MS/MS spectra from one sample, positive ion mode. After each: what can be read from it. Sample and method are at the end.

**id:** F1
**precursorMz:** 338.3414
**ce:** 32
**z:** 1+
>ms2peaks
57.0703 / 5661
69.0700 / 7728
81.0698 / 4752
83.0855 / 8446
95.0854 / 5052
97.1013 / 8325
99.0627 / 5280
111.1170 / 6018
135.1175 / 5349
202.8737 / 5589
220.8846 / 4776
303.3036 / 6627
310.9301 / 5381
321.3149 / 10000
Probably FA 22:1 amide, C22H43NO, as [M+H]+. It comes off at 963 s.
Peak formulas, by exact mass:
  57.0703 C4H9+
  69.0700 C5H9+
  81.0698 C6H9+
  83.0855 C6H11+
  95.0854 C7H11+
  97.1013 C7H13+
  111.1170 C8H15+
  135.1175 C10H15+
  321.3149 C22H41O+ (NH3 lost)

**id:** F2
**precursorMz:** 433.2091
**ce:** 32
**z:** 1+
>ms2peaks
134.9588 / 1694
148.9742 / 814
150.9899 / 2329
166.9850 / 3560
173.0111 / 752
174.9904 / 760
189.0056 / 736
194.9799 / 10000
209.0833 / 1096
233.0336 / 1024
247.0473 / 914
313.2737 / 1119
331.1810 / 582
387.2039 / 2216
Precursor loses CH2O2 to 387.2039. Formula candidates: C20H34ClN2O6+ 0.25. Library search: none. It comes off at 963 s.

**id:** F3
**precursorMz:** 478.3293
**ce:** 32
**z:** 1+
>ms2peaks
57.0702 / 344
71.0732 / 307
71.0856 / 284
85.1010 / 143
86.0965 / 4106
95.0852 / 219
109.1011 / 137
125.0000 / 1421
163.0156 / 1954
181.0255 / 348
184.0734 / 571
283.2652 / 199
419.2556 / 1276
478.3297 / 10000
Probably LPC 16:0, C24H50NO7P, as [M+H-H2O]+. It comes off at 965 s.
Peak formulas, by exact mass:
  57.0702 C4H9+
  71.0856 C5H11+
  86.0965 C5H12N+
  95.0852 C7H11+
  125.0000 C2H6O4P+
  163.0156 C5H8O4P+
  181.0255 C5H10O5P+
  184.0734 C5H15NO4P+
  419.2556 C21H40O6P+ (C3H9N lost)
  478.3297 precursor

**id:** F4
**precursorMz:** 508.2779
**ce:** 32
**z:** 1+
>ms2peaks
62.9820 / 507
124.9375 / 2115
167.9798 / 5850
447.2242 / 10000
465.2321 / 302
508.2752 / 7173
Formula candidates: C27H39N3NaO5+ 0.13. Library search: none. It comes off at 967 s.

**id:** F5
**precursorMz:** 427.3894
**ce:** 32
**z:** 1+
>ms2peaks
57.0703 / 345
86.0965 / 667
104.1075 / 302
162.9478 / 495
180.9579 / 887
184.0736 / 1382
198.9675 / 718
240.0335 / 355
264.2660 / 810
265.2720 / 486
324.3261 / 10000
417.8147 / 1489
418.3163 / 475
Likely carboxymethyl-dimethyl-[3-(octadecanoylamino)propyl]azanium, CCCCCCCCCCCCCCCCCC(=O)NCCC[N+](C)(C)CC(=O)[O-] or a close isomer (C25H50N2O3, [M+H]+). It comes off at 968 s.
Possible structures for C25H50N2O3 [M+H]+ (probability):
  carboxymethyl-dimethyl-[3-(octadecanoylamino)propyl]azanium, CCCCCCCCCCCCCCCCCC(=O)NCCC[N+](C)(C)CC(=O)[O-]: 0.70
  CC(C)CCCCCCCCCCCCCCC(=O)NCCC[N+](C)(C)CC(=O)[O-]: 0.11
  none of these: 0.19
Peak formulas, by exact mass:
  86.0965 C5H12N+
  324.3261 C21H42NO+

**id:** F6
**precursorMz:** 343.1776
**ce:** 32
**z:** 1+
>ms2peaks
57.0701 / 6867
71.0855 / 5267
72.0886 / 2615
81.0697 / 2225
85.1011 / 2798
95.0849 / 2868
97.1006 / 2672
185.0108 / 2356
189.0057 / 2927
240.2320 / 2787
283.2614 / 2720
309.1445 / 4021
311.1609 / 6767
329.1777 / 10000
Small ions: 97.1006 C7H13+, 85.1011 C6H13+, 81.0697 C6H9+, 71.0855 C5H11+, 57.0701 C4H9+. Formula: undetermined. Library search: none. It comes off at 969 s.

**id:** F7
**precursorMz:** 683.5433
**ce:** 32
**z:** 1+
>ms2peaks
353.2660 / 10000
Ion formula probably C38H76NaO8+. A better scan would help confirm this. It comes off at 969 s.
Peak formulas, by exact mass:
  353.2660 C19H38NaO4+

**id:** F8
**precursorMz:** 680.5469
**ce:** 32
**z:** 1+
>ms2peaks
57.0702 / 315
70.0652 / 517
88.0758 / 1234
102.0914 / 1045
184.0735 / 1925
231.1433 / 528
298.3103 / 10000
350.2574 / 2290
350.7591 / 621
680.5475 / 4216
Small ions: 102.0914 C5H12NO+, 88.0758 C4H10NO+, 70.0652 C4H8N+. Formula: undetermined. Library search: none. It comes off at 970 s.

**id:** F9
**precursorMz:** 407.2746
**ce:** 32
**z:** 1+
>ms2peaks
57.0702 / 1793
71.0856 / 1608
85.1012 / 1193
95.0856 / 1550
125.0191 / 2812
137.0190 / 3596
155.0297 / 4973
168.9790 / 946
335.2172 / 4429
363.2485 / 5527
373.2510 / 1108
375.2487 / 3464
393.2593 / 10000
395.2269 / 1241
Precursor loses CH4O to 375.2487. Small ions: 95.0856 C7H11+, 85.1012 C6H13+, 71.0856 C5H11+, 57.0702 C4H9+. Formula: undetermined. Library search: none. It comes off at 970 s.

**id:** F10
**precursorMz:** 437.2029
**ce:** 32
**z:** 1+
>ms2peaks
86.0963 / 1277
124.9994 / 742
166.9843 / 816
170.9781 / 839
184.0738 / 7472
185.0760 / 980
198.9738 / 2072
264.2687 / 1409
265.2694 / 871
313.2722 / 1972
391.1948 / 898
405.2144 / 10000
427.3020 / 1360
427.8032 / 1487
Small ions: 86.0963 C5H12N+. Formula: undetermined. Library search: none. It comes off at 970 s.

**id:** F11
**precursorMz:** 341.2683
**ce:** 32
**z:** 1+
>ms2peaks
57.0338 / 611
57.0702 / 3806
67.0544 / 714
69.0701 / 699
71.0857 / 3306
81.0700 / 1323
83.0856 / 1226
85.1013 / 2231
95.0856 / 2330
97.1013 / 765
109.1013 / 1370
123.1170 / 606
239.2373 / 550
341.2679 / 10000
Ion formula probably C20H37O4+. This spectrum alone may not be enough to confirm it. The spectrum may be mixed. It comes off at 970 s.
Peak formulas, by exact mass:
  57.0338 C3H5O+
  57.0702 C4H9+
  67.0544 C5H7+
  69.0701 C5H9+
  71.0857 C5H11+
  81.0700 C6H9+
  83.0856 C6H11+
  85.1013 C6H13+
  95.0856 C7H11+
  97.1013 C7H13+
  109.1013 C8H13+
  123.1170 C9H15+
  239.2373 C16H31O+
  341.2679 precursor

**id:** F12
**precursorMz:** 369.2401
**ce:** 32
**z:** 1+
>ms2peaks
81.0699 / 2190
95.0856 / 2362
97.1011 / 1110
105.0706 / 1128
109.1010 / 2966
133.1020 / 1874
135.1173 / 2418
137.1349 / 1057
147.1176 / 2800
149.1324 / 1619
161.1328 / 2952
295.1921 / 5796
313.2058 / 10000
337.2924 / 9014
Composition C22H34NaO3+; not identified further. A better scan would help confirm this. It comes off at 971 s.

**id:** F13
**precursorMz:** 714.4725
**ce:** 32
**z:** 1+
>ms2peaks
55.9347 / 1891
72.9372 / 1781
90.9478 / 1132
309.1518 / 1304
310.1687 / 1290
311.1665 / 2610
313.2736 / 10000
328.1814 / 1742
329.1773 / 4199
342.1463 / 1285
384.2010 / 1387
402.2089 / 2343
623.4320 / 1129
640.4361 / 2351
Formula: undetermined. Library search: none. It comes off at 971 s.

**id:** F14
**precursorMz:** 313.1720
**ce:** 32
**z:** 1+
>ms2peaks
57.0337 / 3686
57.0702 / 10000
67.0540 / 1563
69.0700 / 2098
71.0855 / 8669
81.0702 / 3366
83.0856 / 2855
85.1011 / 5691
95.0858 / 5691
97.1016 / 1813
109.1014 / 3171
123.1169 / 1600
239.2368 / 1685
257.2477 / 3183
Small ions: 123.1169 C9H15+, 109.1014 C8H13+, 97.1016 C7H13+, 95.0858 C7H11+, 85.1011 C6H13+, 83.0856 C6H11+, 81.0702 C6H9+, 71.0855 C5H11+, 69.0700 C5H9+, 67.0540 C5H7+, 57.0702 C4H9+, 57.0337 C3H5O+. Formula candidates: C21H26Cl+ 0.20. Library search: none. The spectrum may be mixed. It comes off at 972 s.

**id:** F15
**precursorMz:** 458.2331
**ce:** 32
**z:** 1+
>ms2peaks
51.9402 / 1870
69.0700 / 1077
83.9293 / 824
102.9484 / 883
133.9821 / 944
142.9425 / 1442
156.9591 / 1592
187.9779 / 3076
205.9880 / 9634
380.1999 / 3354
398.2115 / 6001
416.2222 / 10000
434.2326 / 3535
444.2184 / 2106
Precursor loses C2H2O to 416.2222, C2H4O2 to 398.2115. Small ions: 69.0700 C5H9+. Formula: undetermined. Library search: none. It comes off at 972 s.

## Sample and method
Instrument: Thermo Q Exactive HF-X Orbitrap
This injection: run type: pooled QC; material: Seminal plasma; chromatography: Reversed phase; Acquity UPLC HSS T3 C18 (100 x 2.1mm, 1.8um)
Project: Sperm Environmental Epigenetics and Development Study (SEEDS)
